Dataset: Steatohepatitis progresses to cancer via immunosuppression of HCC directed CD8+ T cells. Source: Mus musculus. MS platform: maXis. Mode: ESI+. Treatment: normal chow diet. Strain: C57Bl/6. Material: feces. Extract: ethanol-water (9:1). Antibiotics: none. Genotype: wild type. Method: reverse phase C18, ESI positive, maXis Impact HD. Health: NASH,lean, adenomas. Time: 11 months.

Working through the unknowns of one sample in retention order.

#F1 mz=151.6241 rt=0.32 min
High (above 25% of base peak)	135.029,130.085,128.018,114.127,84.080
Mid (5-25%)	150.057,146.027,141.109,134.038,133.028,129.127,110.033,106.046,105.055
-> No formula scored well. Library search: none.

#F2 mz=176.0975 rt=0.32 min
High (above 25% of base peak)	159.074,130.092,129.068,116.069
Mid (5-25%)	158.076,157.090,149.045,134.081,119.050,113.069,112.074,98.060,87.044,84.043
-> Precursor loses CH2O2 to 130.092. No formula scored well. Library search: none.

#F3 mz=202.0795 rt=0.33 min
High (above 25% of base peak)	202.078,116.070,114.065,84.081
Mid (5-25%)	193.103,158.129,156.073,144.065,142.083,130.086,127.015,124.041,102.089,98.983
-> Precursor loses CH2O2 to 156.073. By mass alone: 116.070 C5H10NO2+. No formula scored well. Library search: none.

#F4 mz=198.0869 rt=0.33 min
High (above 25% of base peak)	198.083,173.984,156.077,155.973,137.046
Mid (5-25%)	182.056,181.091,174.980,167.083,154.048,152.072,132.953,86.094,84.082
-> Tentative composition C6H13N3NaO3+. This scan alone may not settle the call.

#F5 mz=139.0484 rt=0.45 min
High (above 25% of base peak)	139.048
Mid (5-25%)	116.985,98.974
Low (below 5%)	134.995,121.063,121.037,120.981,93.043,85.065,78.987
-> Precursor loses H2O to 121.037, CH2O2 to 93.043. No formula scored well. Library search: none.

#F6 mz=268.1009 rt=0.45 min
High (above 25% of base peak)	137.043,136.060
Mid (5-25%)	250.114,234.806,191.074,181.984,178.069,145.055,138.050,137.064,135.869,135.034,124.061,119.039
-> Ion C10H14N5O4+, likely [M+H]+ of C10H13N5O4; structure open. This scan alone may not settle the call.
Chance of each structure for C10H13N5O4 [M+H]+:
  Adenosine, Nc1ncnc2c1ncn2C1OC(CO)C(O)C1O (18%)
  other (82%)

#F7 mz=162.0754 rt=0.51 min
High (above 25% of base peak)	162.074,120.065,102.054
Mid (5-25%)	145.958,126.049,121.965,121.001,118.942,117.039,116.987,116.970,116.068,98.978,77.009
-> Precursor loses C2H2O to 120.065, C2H4O2 to 102.054. By mass alone: 120.065 C4H10NO3+, 102.054 C4H8NO2+. No formula scored well. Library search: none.

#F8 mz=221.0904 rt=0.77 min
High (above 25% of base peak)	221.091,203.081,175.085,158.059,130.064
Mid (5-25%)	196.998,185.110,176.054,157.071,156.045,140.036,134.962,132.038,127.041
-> Ion C11H13N2O3+, likely [M+H]+ of C11H12N2O3; structure open. This scan alone may not settle the call.
Chance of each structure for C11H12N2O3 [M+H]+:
  Oxindolylalanine, NC(CC1C(=O)Nc2ccccc21)C(=O)O (34%)
  2-amino-3-(3-hydroxyindol-3-yl)propanoic acid, NC(CC1(O)C=Nc2ccccc21)C(=O)O (5%)
  O=CC1CC2(O)c3ccccc3NC2(O)N1 (3%)
  other (58%)
Peak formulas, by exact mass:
  130.064: C9H8N+
  156.045: C10H6NO+
  158.059: C10H8NO+
  175.085: C10H11N2O+
  203.081: C11H11N2O2+
  221.091: precursor
